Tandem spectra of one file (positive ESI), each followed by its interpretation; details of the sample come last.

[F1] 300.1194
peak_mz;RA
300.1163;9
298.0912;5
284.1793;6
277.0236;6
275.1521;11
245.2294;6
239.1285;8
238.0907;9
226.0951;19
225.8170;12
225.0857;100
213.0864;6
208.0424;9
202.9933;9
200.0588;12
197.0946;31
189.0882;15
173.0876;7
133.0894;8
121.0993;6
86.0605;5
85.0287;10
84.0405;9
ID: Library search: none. No confident formula. Losses from the precursor: C2H5NO2 to 225.0857. By mass alone: 86.0605 C4H8NO+, 85.0287 C4H5O2+. It comes off at 0.6 min.

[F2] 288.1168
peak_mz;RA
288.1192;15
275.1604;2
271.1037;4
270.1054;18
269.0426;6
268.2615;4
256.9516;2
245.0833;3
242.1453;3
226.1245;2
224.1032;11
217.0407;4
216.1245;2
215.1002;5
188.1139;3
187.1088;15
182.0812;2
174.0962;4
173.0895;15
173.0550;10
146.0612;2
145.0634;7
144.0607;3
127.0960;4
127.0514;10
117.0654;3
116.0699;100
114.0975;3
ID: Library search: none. No confident formula. Losses from the precursor: H2O to 270.1054. By mass alone: 173.0550 C6H9N2O4+, 116.0699 C5H10NO2+. It comes off at 0.7 min.

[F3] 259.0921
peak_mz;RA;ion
259.0930;100;precursor
242.0857;17;
241.0869;84;
219.1967;8;
213.0901;7;
203.0118;7;
197.0739;8;
196.0903;6;
195.0753;6;C9H11N2O3+ (loss of CH2O2 + H2O)
191.9906;10;
183.1725;10;
183.0737;21;
155.0810;23;C7H11N2O2+
155.0583;9;C7H9NO3+•
149.0617;8;
148.0632;64;C8H8N2O+•
147.1199;9;
146.1085;5;
130.0488;58;C5H8NO3+
129.0701;8;
125.0953;9;C8H13O+
121.1003;10;C9H13+
102.0530;13;
84.0436;69;C4H6NO+
76.0379;6;
ID: Composition C10H15N2O6+; not identified further. Class: Carboxylic acids and derivatives. It comes off at 0.7 min.

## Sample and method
Organism or sample type: Homo sapiens
Mass spectrometer: maXis impact HD
This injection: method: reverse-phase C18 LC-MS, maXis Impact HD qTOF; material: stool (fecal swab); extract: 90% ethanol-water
Title: American Gut Phase 1 - Metabolomics
Accession: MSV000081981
